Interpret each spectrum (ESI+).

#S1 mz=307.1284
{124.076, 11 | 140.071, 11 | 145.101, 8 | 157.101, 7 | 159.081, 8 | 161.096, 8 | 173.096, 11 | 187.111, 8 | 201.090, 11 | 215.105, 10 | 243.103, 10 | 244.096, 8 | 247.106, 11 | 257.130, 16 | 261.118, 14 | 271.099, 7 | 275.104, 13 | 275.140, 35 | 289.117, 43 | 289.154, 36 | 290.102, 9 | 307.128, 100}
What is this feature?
Ion formula probably C15H19N2O5+. This scan alone may not settle the call. tR 3.7 min.

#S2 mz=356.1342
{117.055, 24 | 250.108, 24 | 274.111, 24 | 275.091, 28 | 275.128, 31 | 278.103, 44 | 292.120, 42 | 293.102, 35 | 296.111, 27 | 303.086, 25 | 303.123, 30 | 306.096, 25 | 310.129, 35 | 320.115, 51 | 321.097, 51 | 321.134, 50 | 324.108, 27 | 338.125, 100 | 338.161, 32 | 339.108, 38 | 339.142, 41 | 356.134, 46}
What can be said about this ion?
Ion C16H22NO8+, likely [M+H]+ of C16H21NO8; structure open. tR 3.7 min.
Fragment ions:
356.134 = C16H22NO8+ precursor
339.108 = C16H19O8+ (loss of NH3)
338.125 = C16H20NO7+ (loss of H2O)
324.108 = C15H18NO7+ (loss of CH4O)
321.097 = C16H17O7+ (loss of H2O + NH3)
310.129 = C15H20NO6+ (loss of CH2O2)
303.086 = C16H15O6+ (loss of 2 H2O + NH3)
293.102 = C15H17O6+ (loss of CH5NO2)
278.103 = C14H16NO5+ (loss of C2H6O3)
275.091 = C15H15O5+ (loss of CH7NO3)
250.108 = C13H16NO4+ (loss of C3H6O4)
117.055 = C5H9O3+

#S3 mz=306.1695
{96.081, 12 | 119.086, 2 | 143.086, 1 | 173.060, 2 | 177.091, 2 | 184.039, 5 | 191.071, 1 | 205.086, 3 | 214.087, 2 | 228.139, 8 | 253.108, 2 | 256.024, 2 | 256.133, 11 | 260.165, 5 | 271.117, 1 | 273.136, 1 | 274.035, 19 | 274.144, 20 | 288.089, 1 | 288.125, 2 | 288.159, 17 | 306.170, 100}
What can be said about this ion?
Ion C17H24NO4+, likely [M+H]+ of C17H23NO4; structure open. tR 3.7 min.
Fragment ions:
306.170 = C17H24NO4+ precursor
288.159 = C17H22NO3+ (loss of H2O)
274.144 = C16H20NO3+ (loss of CH4O)
260.165 = C16H22NO2+ (loss of CH2O2)
256.133 = C16H18NO2+ (loss of CH6O2)
228.139 = C15H18NO+ (loss of C2H6O3)
205.086 = C12H13O3+ (loss of C5H11NO)
191.071 = C11H11O3+ (loss of C6H13NO)
177.091 = C11H13O2+ (loss of C6H11NO2)
173.060 = C11H9O2+ (loss of C6H15NO2)
143.086 = C11H11+ (loss of C6H13NO4)
119.086 = C9H11+ (loss of C8H13NO4)
96.081 = C6H10N+

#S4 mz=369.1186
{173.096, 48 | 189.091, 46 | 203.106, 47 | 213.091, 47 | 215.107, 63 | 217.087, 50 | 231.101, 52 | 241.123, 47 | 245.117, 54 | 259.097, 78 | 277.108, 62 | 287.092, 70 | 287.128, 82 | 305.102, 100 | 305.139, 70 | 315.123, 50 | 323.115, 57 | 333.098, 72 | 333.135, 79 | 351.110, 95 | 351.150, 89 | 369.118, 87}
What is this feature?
Ion formula probably C17H21O9+. tR 3.7 min.
Fragment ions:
369.118 = C17H21O9+ precursor
333.098 = C17H17O7+ (loss of 2 H2O)
305.102 = C16H17O6+ (loss of CH2O2 + H2O)
287.092 = C16H15O5+ (loss of CH6O4)
277.108 = C15H17O5+ (loss of C2H4O4)
259.097 = C15H15O4+ (loss of C2H6O5)
231.101 = C14H15O3+ (loss of C3H6O6)
217.087 = C13H13O3+ (loss of C4H8O6)
215.107 = C14H15O2+ (loss of C3H6O7)
213.091 = C14H13O2+ (loss of C3H8O7)
203.106 = C13H15O2+ (loss of C4H6O7)
189.091 = C12H13O2+ (loss of C5H8O7)
173.096 = C12H13O+ (loss of C5H8O8)

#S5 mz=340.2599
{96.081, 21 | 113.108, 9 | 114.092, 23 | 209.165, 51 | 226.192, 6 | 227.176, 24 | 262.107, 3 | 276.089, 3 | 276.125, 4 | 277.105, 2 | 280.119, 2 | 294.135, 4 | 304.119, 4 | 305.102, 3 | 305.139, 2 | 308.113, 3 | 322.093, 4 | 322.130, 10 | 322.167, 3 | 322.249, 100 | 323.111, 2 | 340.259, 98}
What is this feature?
[M+H]+ of C18H33N3O3; best candidate, uncertain: O=C1CCCCCNC(=O)CCCCCNC(=O)CCCCCN1. tR 3.8 min.
Fragment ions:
340.259 = C18H34N3O3+ precursor
322.249 = C18H32N3O2+ (loss of H2O)
227.176 = C12H23N2O2+ (loss of C6H11NO)
226.192 = C12H24N3O+ (loss of C6H10O2)
209.165 = C12H21N2O+ (loss of C6H13NO2)
114.092 = C6H12NO+
113.108 = C6H13N2+
96.081 = C6H10N+
Chance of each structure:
0.68 O=C1CCCCCNC(=O)CCCCCNC(=O)CCCCCN1 as [M+H]+
0.03 6-[6-(6-aminohexanoylamino)hexanoylamino]hexanoic acid, NCCCCCC(=O)NCCCCCC(=O)NCCCCCC(=O)O as [M+H-H2O]+
0.29 not listed

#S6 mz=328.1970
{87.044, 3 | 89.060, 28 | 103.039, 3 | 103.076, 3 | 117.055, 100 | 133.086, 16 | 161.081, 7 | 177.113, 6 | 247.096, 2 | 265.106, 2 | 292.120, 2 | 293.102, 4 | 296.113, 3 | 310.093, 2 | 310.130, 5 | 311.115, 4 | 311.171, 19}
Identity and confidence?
Tentatively COC(=O)COCCOCCOCCOCCOCCO or a related isomer (C13H26O8, [M+NH4]+). tR 3.8 min.
Fragment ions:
311.171 = C13H27O8+ (loss of NH3)
177.113 = C8H17O4+ (loss of C5H13NO4)
161.081 = C7H13O4+ (loss of C6H17NO4)
133.086 = C6H13O3+ (loss of C7H17NO5)
117.055 = C5H9O3+
89.060 = C4H9O2+
Chance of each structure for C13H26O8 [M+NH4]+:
0.24 COC(=O)COCCOCCOCCOCCOCCO
0.76 not listed

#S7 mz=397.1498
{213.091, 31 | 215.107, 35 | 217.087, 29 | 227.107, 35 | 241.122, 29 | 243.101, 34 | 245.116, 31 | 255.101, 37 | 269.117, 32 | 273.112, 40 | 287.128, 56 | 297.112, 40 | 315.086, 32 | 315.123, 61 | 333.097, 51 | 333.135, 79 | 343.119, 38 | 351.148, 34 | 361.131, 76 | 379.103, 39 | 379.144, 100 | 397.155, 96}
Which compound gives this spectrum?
Losses from the precursor: 3 H2O to 343.119, CH2O2 + H2O to 333.135, C6H12O6 to 217.087. tR 3.8 min.

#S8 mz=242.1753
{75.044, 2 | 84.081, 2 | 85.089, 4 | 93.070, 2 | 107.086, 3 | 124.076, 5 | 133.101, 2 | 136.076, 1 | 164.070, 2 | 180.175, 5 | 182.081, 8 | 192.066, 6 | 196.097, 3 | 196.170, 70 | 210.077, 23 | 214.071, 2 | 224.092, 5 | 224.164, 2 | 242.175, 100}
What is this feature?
Ion C13H24NO3+, likely [M+H]+ of C13H23NO3; structure open. tR 3.8 min.
Fragment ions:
242.175 = C13H24NO3+ precursor
196.170 = C12H22NO+ (loss of CH2O2)
180.175 = C12H22N+ (loss of CH2O3)
124.076 = C7H10NO+ (loss of C6H14O2)
107.086 = C8H11+ (loss of C5H13NO3)

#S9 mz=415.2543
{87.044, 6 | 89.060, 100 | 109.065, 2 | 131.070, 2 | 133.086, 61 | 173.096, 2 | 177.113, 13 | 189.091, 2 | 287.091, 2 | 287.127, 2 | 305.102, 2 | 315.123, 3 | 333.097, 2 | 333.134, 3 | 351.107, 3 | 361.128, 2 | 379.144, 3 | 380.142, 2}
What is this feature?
Likely Nonaethylene glycol, OCCOCCOCCOCCOCCOCCOCCOCCOCCO (C18H38O10, [M+H]+). tR 3.8 min.
Fragment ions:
177.113 = C8H17O4+ from *CCOCCOCCOCCO
133.086 = C6H13O3+ from *CCOCCOCCO
89.060 = C4H9O2+ from *CCOCCO
87.044 = C4H7O2+
Chance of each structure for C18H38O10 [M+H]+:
0.89 Nonaethylene glycol, OCCOCCOCCOCCOCCOCCOCCOCCOCCO
0.11 not listed

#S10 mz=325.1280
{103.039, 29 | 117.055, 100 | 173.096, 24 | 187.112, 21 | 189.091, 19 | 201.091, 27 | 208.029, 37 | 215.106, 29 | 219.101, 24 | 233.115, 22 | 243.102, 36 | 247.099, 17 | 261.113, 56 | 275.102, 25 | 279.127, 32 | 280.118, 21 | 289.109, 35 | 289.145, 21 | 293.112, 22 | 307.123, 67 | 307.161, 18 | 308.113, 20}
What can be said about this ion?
Losses from the precursor: CH2O2 + H2O to 261.113. Small ions: 117.055 C5H9O3+, 103.039 C4H7O3+. tR 3.9 min.

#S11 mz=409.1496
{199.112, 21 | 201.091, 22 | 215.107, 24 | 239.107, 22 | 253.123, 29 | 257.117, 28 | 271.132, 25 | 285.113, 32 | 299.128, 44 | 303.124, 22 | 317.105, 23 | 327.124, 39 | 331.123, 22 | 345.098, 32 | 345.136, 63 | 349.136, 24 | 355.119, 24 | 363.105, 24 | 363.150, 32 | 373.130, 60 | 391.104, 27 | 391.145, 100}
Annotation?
Losses from the precursor: 3 H2O to 355.119. tR 3.9 min.

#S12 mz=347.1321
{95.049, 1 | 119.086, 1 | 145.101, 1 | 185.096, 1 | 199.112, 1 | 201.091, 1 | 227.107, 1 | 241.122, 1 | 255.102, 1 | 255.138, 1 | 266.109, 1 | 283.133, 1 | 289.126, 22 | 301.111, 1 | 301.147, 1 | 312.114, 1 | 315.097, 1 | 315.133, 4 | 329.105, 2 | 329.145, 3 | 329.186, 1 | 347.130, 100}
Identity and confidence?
Reads as metal adduct ion. tR 3.9 min.

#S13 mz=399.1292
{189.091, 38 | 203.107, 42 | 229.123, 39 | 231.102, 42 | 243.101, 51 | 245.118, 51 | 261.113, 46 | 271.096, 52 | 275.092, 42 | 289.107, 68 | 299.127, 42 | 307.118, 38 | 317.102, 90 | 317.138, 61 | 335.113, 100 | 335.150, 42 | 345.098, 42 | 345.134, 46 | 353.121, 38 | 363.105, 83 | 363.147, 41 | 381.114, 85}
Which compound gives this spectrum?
Probably not a sample metabolite as such: calcium adduct ion, CaC15H28O8Na+. tR 3.9 min.

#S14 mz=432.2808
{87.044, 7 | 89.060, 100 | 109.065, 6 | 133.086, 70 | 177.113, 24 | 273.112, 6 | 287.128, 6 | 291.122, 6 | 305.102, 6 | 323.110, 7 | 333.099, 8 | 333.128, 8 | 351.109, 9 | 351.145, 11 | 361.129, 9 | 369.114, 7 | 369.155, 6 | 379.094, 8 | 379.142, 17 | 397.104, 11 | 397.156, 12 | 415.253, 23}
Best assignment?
Ion formula probably C18H42NO10+. tR 3.9 min.
Fragment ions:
415.253 = C18H39O10+ (loss of NH3)
177.113 = C8H17O4+
133.086 = C6H13O3+
109.065 = C7H9O+
89.060 = C4H9O2+
87.044 = C4H7O2+

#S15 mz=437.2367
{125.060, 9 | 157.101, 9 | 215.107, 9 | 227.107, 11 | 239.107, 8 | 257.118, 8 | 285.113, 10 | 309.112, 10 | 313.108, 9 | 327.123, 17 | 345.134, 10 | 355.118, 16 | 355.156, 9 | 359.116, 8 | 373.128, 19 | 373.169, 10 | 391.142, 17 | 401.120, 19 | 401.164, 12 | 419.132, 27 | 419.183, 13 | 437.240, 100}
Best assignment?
Small ions: 157.101 C12H13+, 125.060 C7H9O2+. tR 3.9 min.

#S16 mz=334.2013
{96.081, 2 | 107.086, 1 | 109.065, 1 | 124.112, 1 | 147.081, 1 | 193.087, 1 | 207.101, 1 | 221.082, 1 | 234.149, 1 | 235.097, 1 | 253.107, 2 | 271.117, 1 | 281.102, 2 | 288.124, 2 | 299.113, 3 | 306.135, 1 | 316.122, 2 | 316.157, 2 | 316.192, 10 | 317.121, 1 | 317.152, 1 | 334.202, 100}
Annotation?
Ion C19H28NO4+, likely [M+H]+ of C19H27NO4; structure open. tR 4.0 min.

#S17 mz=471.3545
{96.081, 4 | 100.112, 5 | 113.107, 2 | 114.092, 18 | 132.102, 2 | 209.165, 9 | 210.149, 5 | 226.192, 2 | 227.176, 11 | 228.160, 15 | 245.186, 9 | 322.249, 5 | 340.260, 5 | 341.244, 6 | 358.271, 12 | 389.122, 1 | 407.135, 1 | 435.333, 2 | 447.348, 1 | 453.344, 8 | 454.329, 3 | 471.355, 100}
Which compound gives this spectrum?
Likely NCCCCCC(=O)NCCCCCC(=O)NCCCCCC(=O)NCCCCCC(=O)O (C24H46N4O5, [M+H]+). tR 4.0 min.
Fragment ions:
471.355 = C24H47N4O5+ precursor
454.329 = C24H44N3O5+ (loss of NH3)
453.344 = C24H45N4O4+ (loss of H2O)
435.333 = C24H43N4O3+ (loss of 2 H2O)
358.271 = C18H36N3O4+ from *NCCCCCC(=O)NCCCCCC(=O)NCCCCCC(=O)O
341.244 = C18H33N2O4+ from *CCCCCC(=O)NCCCCCC(=O)NCCCCCC(=O)O
340.260 = C18H34N3O3+ from *C(=O)CCCCCNC(=O)CCCCCNC(=O)CCCCCN
322.249 = C18H32N3O2+ (loss of C6H15NO3)
245.186 = C12H25N2O3+ from *NCCCCCC(=O)NCCCCCC(=O)O
228.160 = C12H22NO3+ from *CCCCCC(=O)NCCCCCC(=O)O
227.176 = C12H23N2O2+ from *C(=O)CCCCCNC(=O)CCCCCN
226.192 = C12H24N3O+
210.149 = C12H20NO2+
209.165 = C12H21N2O+
132.102 = C6H14NO2+ from *NCCCCCC(=O)O
114.092 = C6H12NO+ from *C(=O)CCCCCN
113.107 = C6H13N2+
100.112 = C6H14N+
96.081 = C6H10N+
Chance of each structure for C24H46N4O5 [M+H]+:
0.77 NCCCCCC(=O)NCCCCCC(=O)NCCCCCC(=O)NCCCCCC(=O)O
0.23 not listed

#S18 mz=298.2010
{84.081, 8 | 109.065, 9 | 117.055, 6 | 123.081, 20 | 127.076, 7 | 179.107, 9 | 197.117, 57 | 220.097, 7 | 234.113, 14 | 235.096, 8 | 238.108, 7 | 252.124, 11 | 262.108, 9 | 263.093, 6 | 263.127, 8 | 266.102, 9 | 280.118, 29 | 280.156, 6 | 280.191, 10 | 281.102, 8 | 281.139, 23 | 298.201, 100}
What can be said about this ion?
Losses from the precursor: H2O to 280.191. Small ions: 127.076 C7H11O2+, 123.081 C8H11O+, 117.055 C5H9O3+, 109.065 C7H9O+, 84.081 C5H10N+. tR 4.0 min.

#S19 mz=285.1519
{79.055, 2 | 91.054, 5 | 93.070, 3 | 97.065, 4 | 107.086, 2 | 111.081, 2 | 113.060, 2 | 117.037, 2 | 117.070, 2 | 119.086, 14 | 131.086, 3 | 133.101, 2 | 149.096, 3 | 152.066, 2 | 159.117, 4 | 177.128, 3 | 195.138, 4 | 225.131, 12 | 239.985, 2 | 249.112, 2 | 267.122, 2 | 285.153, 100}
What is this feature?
Ion formula probably C15H25O3S+. tR 4.0 min.
Fragment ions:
285.153 = C15H25O3S+ precursor
225.131 = C13H21OS+ (loss of C2H4O2)
195.138 = C12H19O2+ (loss of C3H6OS)
177.128 = C12H17O+ (loss of C3H8O2S)
159.117 = C12H15+ (loss of C3H10O3S)
152.066 = C9H12S+•
149.096 = C10H13O+ (loss of C5H12O2S)
133.101 = C10H13+ (loss of C5H12O3S)
131.086 = C10H11+ (loss of C5H14O3S)
119.086 = C9H11+ (loss of C6H14O3S)
117.070 = C9H9+ (loss of C6H16O3S)
117.037 = C5H9OS+ (loss of C10H16O2)
113.060 = C6H9O2+ (loss of C9H16OS)
111.081 = C7H11O+ (loss of C8H14O2S)
107.086 = C8H11+ (loss of C7H14O3S)
97.065 = C6H9O+ (loss of C9H16O2S)
93.070 = C7H9+ (loss of C8H16O3S)
91.054 = C7H7+ (loss of C8H18O3S)
79.055 = C6H7+

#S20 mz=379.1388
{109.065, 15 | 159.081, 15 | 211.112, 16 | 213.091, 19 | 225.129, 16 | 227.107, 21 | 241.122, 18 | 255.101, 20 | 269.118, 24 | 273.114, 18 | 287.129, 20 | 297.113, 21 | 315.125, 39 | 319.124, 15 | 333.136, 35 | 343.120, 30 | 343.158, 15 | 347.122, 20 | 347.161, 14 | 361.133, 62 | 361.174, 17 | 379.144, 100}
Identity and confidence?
Small ions: 109.065 C7H9O+. tR 4.0 min.

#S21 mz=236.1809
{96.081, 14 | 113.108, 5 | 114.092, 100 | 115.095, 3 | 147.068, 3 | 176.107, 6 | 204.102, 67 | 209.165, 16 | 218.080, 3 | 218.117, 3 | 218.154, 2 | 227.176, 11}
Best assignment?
No annotation. tR 4.0 min.

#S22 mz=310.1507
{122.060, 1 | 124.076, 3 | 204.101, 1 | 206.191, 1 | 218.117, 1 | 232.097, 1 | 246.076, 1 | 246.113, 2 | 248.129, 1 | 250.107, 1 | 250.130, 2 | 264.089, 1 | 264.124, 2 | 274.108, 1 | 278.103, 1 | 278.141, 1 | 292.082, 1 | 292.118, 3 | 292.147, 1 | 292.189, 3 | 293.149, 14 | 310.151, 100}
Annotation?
Losses from the precursor: C2H4O2 to 250.130. tR 4.1 min.

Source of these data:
Source given for the study: environmental samples
MS platform: Q-Exactive
Preparation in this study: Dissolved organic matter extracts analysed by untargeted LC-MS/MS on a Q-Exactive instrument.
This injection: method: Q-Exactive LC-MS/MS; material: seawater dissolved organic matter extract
Dataset: DOM Scripps Pier - 02162016
